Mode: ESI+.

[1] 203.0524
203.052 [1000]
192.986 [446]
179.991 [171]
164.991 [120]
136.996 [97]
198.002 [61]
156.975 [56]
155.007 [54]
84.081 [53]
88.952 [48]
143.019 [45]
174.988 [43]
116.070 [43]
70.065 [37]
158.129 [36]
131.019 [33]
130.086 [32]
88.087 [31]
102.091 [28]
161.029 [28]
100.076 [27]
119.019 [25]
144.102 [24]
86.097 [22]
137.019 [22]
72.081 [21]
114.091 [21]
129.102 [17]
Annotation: Formula: undetermined. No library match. Eluted at 0.3 min.

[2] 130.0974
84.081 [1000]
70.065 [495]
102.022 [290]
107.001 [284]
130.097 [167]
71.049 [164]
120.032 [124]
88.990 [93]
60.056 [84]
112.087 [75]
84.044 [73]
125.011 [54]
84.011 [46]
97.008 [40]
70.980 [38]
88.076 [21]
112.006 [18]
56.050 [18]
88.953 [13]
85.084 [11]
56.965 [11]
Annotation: Fragments: 112.087 C5H10N3+, 84.044 C4H6NO+, 71.049 C4H7O+, 70.065 C4H8N+. The ion is C5H12N3O+. Possibly formed in the source. Eluted at 0.4 min.

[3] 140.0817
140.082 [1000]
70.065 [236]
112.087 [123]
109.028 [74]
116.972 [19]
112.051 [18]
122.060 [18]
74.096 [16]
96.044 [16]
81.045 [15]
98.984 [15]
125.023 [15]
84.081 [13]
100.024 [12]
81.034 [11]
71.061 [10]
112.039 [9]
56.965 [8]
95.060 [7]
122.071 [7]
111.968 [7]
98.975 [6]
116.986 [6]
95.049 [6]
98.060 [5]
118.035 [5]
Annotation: Neutral losses: CO to 112.087. Fragment formulas: 112.087 C5H10N3+, 70.065 C4H8N+. Likely formula C6H9N3O ([M+H]+, ion C6H10N3O+). Eluted at 0.4 min.

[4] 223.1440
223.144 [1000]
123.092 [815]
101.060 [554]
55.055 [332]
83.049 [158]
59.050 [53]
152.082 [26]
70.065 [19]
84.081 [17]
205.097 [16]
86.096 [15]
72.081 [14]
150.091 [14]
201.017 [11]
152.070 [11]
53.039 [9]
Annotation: Peaks explained: 123.092 C7H11N2+, 101.060 C5H9O2+. Ion formula probably C12H19N2O2+. Eluted at 0.5 min.

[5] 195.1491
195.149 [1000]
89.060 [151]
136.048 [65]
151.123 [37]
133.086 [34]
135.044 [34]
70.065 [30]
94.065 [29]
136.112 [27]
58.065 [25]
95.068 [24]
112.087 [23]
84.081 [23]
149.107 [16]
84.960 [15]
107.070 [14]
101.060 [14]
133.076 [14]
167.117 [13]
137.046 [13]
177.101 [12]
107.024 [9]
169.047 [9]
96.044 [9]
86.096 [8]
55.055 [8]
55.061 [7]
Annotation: Neutral losses: C2H6O to 149.107. Ion formula probably C11H19N2O+. This scan alone may not settle the call. Eluted at 0.5 min.

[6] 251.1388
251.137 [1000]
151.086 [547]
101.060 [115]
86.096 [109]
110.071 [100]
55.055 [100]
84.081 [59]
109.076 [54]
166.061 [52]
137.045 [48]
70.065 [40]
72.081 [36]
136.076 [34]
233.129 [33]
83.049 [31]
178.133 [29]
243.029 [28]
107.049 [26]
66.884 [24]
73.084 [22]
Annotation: Main product ions: 151.086 C8H11N2O+, 101.060 C5H9O2+, 86.096 C5H12N+. Tentatively N-(4-acetamidophenyl)-5-hydroxypentanamide, CC(=O)Nc1ccc(NC(=O)CCCCO)cc1 (C13H18N2O3, [M+H]+). Eluted at 0.5 min.
Candidates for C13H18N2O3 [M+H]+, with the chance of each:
  N-(4-acetamidophenyl)-5-hydroxypentanamide, CC(=O)Nc1ccc(NC(=O)CCCCO)cc1: 0.63
  N-(3-acetamidophenyl)-5-hydroxypentanamide, CC(=O)Nc1cccc(NC(=O)CCCCO)c1: 0.04
  4-(4-acetamidoanilino)pentanoic acid, CC(=O)Nc1ccc(NC(C)CCC(=O)O)cc1: 0.04
  Bohemamine D, CC(C)=CC(=O)NC1=CC(=O)C2(O)CCC(C)N12: 0.03
  not listed: 0.26

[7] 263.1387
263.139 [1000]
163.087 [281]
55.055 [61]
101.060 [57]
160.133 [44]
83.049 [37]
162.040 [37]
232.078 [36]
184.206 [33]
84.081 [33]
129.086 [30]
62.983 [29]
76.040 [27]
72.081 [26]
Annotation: Main product ions: 163.087 C9H11N2O+, 101.060 C5H9O2+, 83.049 C5H7O+, 55.055 C4H7+. Likely formula C14H18N2O3 ([M+H]+, ion C14H19N2O3+). Eluted at 0.6 min.

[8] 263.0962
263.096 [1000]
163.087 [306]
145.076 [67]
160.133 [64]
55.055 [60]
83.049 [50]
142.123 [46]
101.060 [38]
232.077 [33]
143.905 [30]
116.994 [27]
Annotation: Ion formula probably C12H15N4OS+. Another ion of the same compound would help confirm this. Eluted at 0.6 min.

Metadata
Source given for the study: environmental samples
Mass spectrometer: Q Exactive
Method: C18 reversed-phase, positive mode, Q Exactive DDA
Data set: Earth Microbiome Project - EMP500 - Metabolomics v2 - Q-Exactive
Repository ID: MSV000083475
